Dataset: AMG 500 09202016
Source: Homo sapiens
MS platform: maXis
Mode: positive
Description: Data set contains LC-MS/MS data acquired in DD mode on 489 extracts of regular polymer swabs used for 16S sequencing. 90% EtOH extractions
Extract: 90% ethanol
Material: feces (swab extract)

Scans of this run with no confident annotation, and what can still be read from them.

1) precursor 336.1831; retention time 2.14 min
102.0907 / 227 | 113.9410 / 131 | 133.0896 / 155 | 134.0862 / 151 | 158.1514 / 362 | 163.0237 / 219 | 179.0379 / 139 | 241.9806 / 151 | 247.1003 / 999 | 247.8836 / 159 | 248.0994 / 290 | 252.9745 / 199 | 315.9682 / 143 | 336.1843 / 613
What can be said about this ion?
The ion is C18H27ClN3O+.

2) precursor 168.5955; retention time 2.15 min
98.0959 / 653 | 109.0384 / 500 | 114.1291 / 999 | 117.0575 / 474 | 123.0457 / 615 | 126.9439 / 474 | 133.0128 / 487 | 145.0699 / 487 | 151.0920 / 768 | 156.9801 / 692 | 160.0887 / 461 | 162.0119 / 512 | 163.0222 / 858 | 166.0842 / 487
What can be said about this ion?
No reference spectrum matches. Formula: undetermined.

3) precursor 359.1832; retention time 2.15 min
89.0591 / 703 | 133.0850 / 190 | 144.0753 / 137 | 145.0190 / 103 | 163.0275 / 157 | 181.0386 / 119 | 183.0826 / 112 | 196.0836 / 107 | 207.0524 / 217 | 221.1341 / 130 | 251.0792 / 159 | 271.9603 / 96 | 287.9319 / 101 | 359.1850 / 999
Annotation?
Ion formula probably C21H27O5+. A better scan would help confirm this.

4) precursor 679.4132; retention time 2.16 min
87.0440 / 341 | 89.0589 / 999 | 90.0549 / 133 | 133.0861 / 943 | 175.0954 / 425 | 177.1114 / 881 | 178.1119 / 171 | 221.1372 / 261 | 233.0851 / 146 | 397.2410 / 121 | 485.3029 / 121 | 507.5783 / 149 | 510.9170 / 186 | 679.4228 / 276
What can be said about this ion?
[M+H]+ of C30H62O16; best candidate, uncertain: HO-PEG15-OH, OCCOCCOCCOCCOCCOCCOCCOCCOCCOCCOCCOCCOCCOCCOCCO. A better scan would help confirm this.
Assigned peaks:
- 87.0440: C4H7O2+
- 89.0589: C4H9O2+
- 133.0861: C6H13O3+
- 175.0954: C8H15O4+
- 177.1114: C8H17O4+
- 221.1372: C10H21O5+
- 397.2410: C18H37O9+
Candidates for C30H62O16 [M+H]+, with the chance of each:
- HO-PEG15-OH, OCCOCCOCCOCCOCCOCCOCCOCCOCCOCCOCCOCCOCCOCCOCCO (59%)
- none of these (41%)

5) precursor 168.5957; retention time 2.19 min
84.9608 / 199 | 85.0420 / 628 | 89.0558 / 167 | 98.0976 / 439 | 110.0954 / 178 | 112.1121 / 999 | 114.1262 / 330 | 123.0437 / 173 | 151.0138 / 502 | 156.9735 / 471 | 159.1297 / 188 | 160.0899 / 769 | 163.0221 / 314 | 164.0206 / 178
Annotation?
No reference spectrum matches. Formula: undetermined.

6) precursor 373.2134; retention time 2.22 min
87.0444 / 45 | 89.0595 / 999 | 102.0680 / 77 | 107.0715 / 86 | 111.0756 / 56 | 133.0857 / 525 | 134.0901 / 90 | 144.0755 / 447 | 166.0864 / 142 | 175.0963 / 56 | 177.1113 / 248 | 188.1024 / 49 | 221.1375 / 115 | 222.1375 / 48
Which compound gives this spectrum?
Likely magnesium adduct ion: MgC11H33N4O8+.

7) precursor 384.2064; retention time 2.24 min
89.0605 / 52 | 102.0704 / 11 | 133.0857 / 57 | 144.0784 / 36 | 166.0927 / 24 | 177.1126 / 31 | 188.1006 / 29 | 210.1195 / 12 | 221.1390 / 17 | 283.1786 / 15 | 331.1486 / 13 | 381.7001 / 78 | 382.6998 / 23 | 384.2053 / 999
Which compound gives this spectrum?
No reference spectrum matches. Formula: undetermined. By mass alone: 133.0857 C6H13O3+. Often a marker: 133.0857 (polyethylene glycol unit); isomers are possible.

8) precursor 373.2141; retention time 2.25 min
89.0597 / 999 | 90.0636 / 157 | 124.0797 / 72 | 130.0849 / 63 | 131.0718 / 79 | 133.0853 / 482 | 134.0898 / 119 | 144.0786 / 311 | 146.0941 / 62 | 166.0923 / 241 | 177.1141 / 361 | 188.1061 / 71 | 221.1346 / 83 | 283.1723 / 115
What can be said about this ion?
Likely magnesium adduct ion: MgC11H33N4O8+.
